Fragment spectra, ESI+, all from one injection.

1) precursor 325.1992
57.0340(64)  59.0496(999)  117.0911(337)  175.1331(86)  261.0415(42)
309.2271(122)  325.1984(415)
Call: Best ion formula, uncertain: C16H30NaO5+. This ion alone may not settle the call. Retention time: 187 s.
Assigned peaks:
  57.0340 = C3H5O+
  59.0496 = C3H7O+
  117.0911 = C6H13O2+
  175.1331 = C9H19O3+
  325.1984 = C16H30NaO5+ precursor

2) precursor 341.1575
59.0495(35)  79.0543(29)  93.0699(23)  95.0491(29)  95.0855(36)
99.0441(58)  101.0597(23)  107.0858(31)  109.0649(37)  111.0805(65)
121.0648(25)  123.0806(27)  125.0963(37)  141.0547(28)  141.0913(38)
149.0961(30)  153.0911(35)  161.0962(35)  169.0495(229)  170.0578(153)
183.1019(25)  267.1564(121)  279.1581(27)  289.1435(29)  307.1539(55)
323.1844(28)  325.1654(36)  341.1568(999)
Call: Best ion formula, uncertain: C15H26NaO7+. This ion alone may not settle the call. Retention time: 186 s.
Assigned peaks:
  59.0495 = C3H7O+
  79.0543 = C6H7+
  93.0699 = C7H9+
  95.0491 = C6H7O+
  95.0855 = C7H11+
  99.0441 = C5H7O2+
  101.0597 = C5H9O2+
  107.0858 = C8H11+
  109.0649 = C7H9O+
  111.0805 = C7H11O+
  121.0648 = C8H9O+
  123.0806 = C8H11O+
  125.0963 = C8H13O+
  141.0547 = C7H9O3+
  141.0913 = C8H13O2+
  149.0961 = C10H13O+
  153.0911 = C9H13O2+
  161.0962 = C11H13O+
  169.0495 = C8H9O4+
  170.0578 = C8H10O4+•
  183.1019 = C10H15O3+
  267.1564 = C13H24NaO4+ loss of C2H2O3
  341.1568 = C15H26NaO7+ precursor

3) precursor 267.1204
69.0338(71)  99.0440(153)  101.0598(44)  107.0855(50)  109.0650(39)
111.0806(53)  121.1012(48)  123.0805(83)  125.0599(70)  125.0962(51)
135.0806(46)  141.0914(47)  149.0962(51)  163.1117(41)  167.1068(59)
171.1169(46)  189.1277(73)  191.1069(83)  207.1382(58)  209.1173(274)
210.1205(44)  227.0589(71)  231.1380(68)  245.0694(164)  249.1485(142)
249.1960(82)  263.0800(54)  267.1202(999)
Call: Likely formula C12H20O5 ([M+Na]+, ion C12H20NaO5+). Retention time: 187 s.
Assigned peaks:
  69.0338 = C4H5O+
  99.0440 = C5H7O2+
  101.0598 = C5H9O2+
  107.0855 = C8H11+
  109.0650 = C7H9O+
  111.0806 = C7H11O+
  121.1012 = C9H13+
  123.0805 = C8H11O+
  125.0599 = C7H9O2+
  125.0962 = C8H13O+
  135.0806 = C9H11O+
  141.0914 = C8H13O2+
  149.0962 = C10H13O+
  163.1117 = C11H15O+
  167.1068 = C10H15O2+
  191.1069 = C12H15O2+ loss of H5NaO3
  209.1173 = C12H17O3+ loss of H3NaO2
  267.1202 = C12H20NaO5+ precursor

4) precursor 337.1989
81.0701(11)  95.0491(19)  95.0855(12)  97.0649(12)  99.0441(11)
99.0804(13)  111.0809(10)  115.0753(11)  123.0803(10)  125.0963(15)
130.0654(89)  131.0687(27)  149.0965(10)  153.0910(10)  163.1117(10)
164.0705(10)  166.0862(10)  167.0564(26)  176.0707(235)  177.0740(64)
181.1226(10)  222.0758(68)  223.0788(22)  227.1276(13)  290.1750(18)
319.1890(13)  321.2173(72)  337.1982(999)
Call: Fragments with one fitting formula: 167.0564 C6H7N4O2+, 130.0654 C9H8N+, 125.0963 C8H13O+, 99.0804 C6H11O+, 97.0649 C6H9O+, 95.0491 C6H7O+. Formula: undetermined. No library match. Retention time: 189 s.

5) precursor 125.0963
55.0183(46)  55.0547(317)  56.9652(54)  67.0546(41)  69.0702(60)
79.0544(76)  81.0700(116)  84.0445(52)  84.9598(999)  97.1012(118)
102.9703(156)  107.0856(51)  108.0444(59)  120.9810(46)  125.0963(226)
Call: Likely formula C8H12O ([M+H]+, ion C8H13O+). Much of the strong signal is not assigned to this ion. Retention time: 183 s.

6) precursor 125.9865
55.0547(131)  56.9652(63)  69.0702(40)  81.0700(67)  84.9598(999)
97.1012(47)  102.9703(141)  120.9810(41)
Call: Probably not a sample metabolite as such: calcium adduct ion, CaC3H4NO2+. Retention time: 182 s.

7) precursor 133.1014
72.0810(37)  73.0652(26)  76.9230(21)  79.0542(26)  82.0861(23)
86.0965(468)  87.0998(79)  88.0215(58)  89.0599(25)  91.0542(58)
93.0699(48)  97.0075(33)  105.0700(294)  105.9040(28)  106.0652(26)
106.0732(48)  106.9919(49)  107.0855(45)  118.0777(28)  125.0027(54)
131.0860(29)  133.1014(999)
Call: Mass differences fit C2H4 to 105.0700, C3H6 to 91.0542. Fragments with one fitting formula: 131.0860 C10H11+, 107.0855 C8H11+, 105.0700 C8H9+, 93.0699 C7H9+, 91.0542 C7H7+, 79.0542 C6H7+. Formula: undetermined. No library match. Retention time: 174 s.

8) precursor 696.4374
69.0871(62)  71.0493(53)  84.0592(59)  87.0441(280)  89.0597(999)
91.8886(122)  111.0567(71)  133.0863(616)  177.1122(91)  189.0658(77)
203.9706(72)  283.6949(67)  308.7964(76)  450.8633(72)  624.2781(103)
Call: [M+NH4]+ of C30H62O16, probably HO-PEG15-OH, OCCOCCOCCOCCOCCOCCOCCOCCOCCOCCOCCOCCOCCOCCOCCO. Likely class: Organooxygen compounds. Retention time: 176 s.
Structure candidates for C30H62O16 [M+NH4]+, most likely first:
  85% HO-PEG15-OH, OCCOCCOCCOCCOCCOCCOCCOCCOCCOCCOCCOCCOCCOCCOCCO
  15% something else
Assigned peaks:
  71.0493 = C4H7O+
  87.0441 = C4H7O2+
  89.0597 = C4H9O2+ (*CCOCCO)
  133.0863 = C6H13O3+ (*CCOCCOCCO)
  177.1122 = C8H17O4+ (*CCOCCOCCOCCO)

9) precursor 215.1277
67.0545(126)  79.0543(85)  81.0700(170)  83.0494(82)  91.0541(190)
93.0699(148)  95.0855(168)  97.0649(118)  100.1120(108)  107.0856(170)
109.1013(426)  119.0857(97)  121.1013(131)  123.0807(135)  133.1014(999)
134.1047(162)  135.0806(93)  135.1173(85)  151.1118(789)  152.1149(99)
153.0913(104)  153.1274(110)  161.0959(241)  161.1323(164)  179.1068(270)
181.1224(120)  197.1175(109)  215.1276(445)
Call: Tentatively the lipid FA 11:2;O2 (C11H18O4, [M+H]+). Retention time: 181 s.
Assigned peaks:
  67.0545 = C5H7+
  79.0543 = C6H7+
  81.0700 = C6H9+
  83.0494 = C5H7O+
  91.0541 = C7H7+
  93.0699 = C7H9+
  95.0855 = C7H11+
  97.0649 = C6H9O+
  107.0856 = C8H11+
  109.1013 = C8H13+
  119.0857 = C9H11+ loss of C2H8O4
  121.1013 = C9H13+ loss of C2H6O4
  123.0807 = C8H11O+ loss of C3H8O3
  133.1014 = C10H13+ loss of CH6O4
  135.0806 = C9H11O+ loss of C2H8O3
  135.1173 = C10H15+ loss of CH4O4
  151.1118 = C10H15O+ loss of CH2O2 + H2O
  153.0913 = C9H13O2+ loss of C2H6O2
  153.1274 = C10H17O+ loss of CH2O3
  161.0959 = C11H13O+ loss of 3 H2O
  179.1068 = C11H15O2+ loss of 2 H2O
  197.1175 = C11H17O3+ loss of H2O
  215.1276 = C11H19O4+ precursor

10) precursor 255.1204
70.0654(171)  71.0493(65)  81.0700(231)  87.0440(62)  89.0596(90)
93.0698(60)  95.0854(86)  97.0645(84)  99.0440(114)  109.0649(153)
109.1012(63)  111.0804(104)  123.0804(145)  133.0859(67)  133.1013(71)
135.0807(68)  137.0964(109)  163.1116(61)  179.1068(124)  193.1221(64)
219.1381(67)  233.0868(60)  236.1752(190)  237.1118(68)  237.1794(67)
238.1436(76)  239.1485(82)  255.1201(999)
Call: Fragments with one fitting formula: 133.0859 C6H13O3+, 111.0804 C7H11O+, 109.1012 C8H13+, 99.0440 C5H7O2+, 97.0645 C6H9O+, 95.0854 C7H11+, 93.0698 C7H9+, 89.0596 C4H9O2+, 87.0440 C4H7O2+, 81.0700 C6H9+, 71.0493 C4H7O+, 70.0654 C4H8N+. Formula: undetermined. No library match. Retention time: 180 s.

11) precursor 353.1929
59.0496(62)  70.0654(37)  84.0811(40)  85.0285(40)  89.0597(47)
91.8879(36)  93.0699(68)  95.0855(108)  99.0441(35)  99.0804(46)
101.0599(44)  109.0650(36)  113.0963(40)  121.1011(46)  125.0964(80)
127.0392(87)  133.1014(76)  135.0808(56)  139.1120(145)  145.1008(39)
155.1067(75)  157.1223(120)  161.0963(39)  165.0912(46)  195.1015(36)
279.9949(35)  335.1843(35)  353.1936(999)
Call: Ranked ion formulas (unconfirmed): C14H29N2O8+ 0.56. If right, neutral C14H28N2O8, [M+H]+. Assuming C14H29N2O8+: peaks explained: 195.1015 C11H15O3+, 165.0912 C10H13O2+, 161.0963 C11H13O+, 157.1223 C9H17O2+, 155.1067 C9H15O2+, 145.1008 C11H13+, 139.1120 C9H15O+, 135.0808 C9H11O+, 133.1014 C10H13+, 127.0392 C6H7O3+, 125.0964 C8H13O+, 121.1011 C9H13+, 113.0963 C7H13O+, 109.0650 C7H9O+, 101.0599 C5H9O2+, 99.0804 C6H11O+, 99.0441 C5H7O2+, 95.0855 C7H11+, 93.0699 C7H9+, 89.0597 C4H9O2+, 85.0285 C4H5O2+, 84.0811 C5H10N+, 70.0654 C4H8N+, 59.0496 C3H7O+. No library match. Retention time: 177 s.

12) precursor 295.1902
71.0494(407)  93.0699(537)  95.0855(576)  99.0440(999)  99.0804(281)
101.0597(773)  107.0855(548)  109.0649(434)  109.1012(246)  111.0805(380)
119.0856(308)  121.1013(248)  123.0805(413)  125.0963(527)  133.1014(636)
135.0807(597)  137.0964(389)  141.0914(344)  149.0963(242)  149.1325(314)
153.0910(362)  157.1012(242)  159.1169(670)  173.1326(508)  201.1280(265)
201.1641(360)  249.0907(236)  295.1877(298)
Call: Likely formula C17H26O4 ([M+H]+, ion C17H27O4+). Retention time: 185 s.
Assigned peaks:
  71.0494 = C4H7O+
  93.0699 = C7H9+
  95.0855 = C7H11+
  99.0440 = C5H7O2+
  99.0804 = C6H11O+
  101.0597 = C5H9O2+
  107.0855 = C8H11+
  109.0649 = C7H9O+
  109.1012 = C8H13+
  111.0805 = C7H11O+
  119.0856 = C9H11+
  121.1013 = C9H13+
  123.0805 = C8H11O+
  125.0963 = C8H13O+
  133.1014 = C10H13+
  135.0807 = C9H11O+
  137.0964 = C9H13O+
  141.0914 = C8H13O2+
  149.0963 = C10H13O+
  149.1325 = C11H17+
  153.0910 = C9H13O2+
  157.1012 = C12H13+
  159.1169 = C12H15+
  173.1326 = C13H17+
  201.1280 = C14H17O+ loss of C3H10O3
  201.1641 = C15H21+ loss of C2H6O4
  295.1877 = C17H27O4+ precursor

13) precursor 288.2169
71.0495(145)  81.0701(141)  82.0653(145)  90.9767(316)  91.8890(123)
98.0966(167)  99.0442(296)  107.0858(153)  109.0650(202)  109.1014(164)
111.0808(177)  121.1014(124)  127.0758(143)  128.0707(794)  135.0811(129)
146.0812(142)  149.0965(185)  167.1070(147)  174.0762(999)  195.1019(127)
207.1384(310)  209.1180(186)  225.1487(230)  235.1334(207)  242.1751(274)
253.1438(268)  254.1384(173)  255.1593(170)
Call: Best ion formula, uncertain: C15H30NO4+. Retention time: 180 s.
Assigned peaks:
  71.0495 = C4H7O+
  81.0701 = C6H9+
  82.0653 = C5H8N+
  98.0966 = C6H12N+
  99.0442 = C5H7O2+
  107.0858 = C8H11+
  109.0650 = C7H9O+
  109.1014 = C8H13+
  111.0808 = C7H11O+
  121.1014 = C9H13+
  127.0758 = C7H11O2+
  128.0707 = C6H10NO2+
  135.0811 = C9H11O+
  146.0812 = C6H12NO3+
  149.0965 = C10H13O+
  174.0762 = C7H12NO4+
  207.1384 = C13H19O2+ loss of C2H11NO2
  225.1487 = C13H21O3+ loss of C2H9NO
  242.1751 = C13H24NO3+ loss of C2H6O

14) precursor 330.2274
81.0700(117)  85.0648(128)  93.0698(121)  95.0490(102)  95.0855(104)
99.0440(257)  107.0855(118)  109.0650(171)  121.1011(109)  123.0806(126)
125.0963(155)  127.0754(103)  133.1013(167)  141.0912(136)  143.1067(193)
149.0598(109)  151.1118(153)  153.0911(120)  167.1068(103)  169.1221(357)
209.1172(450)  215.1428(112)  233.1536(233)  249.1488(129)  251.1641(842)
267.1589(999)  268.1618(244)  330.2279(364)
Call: Likely formula C17H28O5 ([M+NH4]+, ion C17H32NO5+). Retention time: 179 s.
Structure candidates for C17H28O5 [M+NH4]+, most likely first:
  22% Arteether, CCOC1OC2OC3(C)CCC4C(C)CCC(C1C)C24OO3
  78% something else
Assigned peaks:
  81.0700 = C6H9+
  85.0648 = C5H9O+
  93.0698 = C7H9+
  95.0490 = C6H7O+
  95.0855 = C7H11+
  99.0440 = C5H7O2+
  107.0855 = C8H11+
  109.0650 = C7H9O+
  121.1011 = C9H13+
  123.0806 = C8H11O+
  125.0963 = C8H13O+
  127.0754 = C7H11O2+
  133.1013 = C10H13+
  141.0912 = C8H13O2+
  143.1067 = C8H15O2+
  149.0598 = C9H9O2+
  151.1118 = C10H15O+
  153.0911 = C9H13O2+
  167.1068 = C10H15O2+
  169.1221 = C10H17O2+
  215.1428 = C15H19O+
  233.1536 = C15H21O2+ loss of C2H11NO3
  249.1488 = C15H21O3+ loss of C2H11NO2
  251.1641 = C15H23O3+ loss of C2H9NO2
  267.1589 = C15H23O4+ loss of C2H9NO
  330.2279 = C17H32NO5+ precursor

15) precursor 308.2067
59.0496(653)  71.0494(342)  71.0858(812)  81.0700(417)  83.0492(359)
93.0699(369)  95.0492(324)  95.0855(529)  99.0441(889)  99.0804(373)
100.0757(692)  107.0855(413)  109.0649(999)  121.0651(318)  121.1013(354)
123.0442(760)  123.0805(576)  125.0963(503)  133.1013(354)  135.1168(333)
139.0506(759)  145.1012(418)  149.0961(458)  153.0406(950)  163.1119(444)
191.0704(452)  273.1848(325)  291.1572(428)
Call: Best ion formula, uncertain: C14H30NO6+. A better scan would help confirm this. Retention time: 178 s.
Assigned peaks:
  59.0496 = C3H7O+
  71.0494 = C4H7O+
  71.0858 = C5H11+
  81.0700 = C6H9+
  83.0492 = C5H7O+
  93.0699 = C7H9+
  95.0492 = C6H7O+
  95.0855 = C7H11+
  99.0441 = C5H7O2+
  99.0804 = C6H11O+
  100.0757 = C5H10NO+
  107.0855 = C8H11+
  109.0649 = C7H9O+
  121.0651 = C8H9O+
  121.1013 = C9H13+
  123.0442 = C7H7O2+
  123.0805 = C8H11O+
  125.0963 = C8H13O+
  133.1013 = C10H13+
  135.1168 = C10H15+
  145.1012 = C11H13+
  149.0961 = C10H13O+
  163.1119 = C11H15O+

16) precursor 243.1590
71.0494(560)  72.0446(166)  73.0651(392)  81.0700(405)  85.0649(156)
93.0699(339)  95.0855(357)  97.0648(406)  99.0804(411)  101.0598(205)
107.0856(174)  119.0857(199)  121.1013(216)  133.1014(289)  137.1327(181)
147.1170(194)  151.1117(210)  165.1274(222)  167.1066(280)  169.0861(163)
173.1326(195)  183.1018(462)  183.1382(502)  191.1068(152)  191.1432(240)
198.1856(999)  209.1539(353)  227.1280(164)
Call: Mass differences fit C2H4O2 to 183.1382. Fragments with one fitting formula: 165.1274 C11H17O+, 151.1117 C10H15O+, 137.1327 C10H17+, 121.1013 C9H13+, 107.0856 C8H11+, 101.0598 C5H9O2+, 99.0804 C6H11O+, 97.0648 C6H9O+, 95.0855 C7H11+, 93.0699 C7H9+, 85.0649 C5H9O+, 81.0700 C6H9+, 73.0651 C4H9O+, 71.0494 C4H7O+. Formula: undetermined. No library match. Retention time: 183 s.

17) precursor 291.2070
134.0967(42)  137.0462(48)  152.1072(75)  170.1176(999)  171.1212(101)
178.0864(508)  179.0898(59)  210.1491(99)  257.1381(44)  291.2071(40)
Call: Best ion formula, uncertain: C17H27N2O2+. A better scan would help confirm this. Retention time: 181 s.
Assigned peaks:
  134.0967 = C9H12N+
  152.1072 = C9H14NO+
  170.1176 = C9H16NO2+
  178.0864 = C10H12NO2+
  210.1491 = C12H20NO2+ loss of C5H7N
  291.2071 = C17H27N2O2+ precursor

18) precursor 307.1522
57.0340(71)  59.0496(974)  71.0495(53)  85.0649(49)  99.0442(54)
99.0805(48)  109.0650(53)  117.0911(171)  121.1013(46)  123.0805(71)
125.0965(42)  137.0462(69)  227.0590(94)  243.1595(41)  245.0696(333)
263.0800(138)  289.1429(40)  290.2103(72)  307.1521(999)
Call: Best ion formula, uncertain: C15H24NaO5+. A better scan would help confirm this. Retention time: 186 s.
Structure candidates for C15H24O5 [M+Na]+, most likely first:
  14% Dihydroartemisinin, CC1CCC2C(C)C(O)OC3OC4(C)CCC1C32OO4
  4% Merulin B, (rel)-, CC1(C)CCC(=O)C2(C)OOC3CC12CCC3(O)CO
  82% something else
Assigned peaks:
  57.0340 = C3H5O+
  59.0496 = C3H7O+
  71.0495 = C4H7O+
  85.0649 = C5H9O+
  99.0442 = C5H7O2+
  99.0805 = C6H11O+
  109.0650 = C7H9O+
  117.0911 = C6H13O2+
  121.1013 = C9H13+
  123.0805 = C8H11O+
  125.0965 = C8H13O+
  243.1595 = C13H23O4+ loss of C2HNaO
  307.1521 = C15H24NaO5+ precursor

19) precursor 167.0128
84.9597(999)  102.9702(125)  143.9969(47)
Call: Reads as inorganic or metal-containing ion. Retention time: 175 s.

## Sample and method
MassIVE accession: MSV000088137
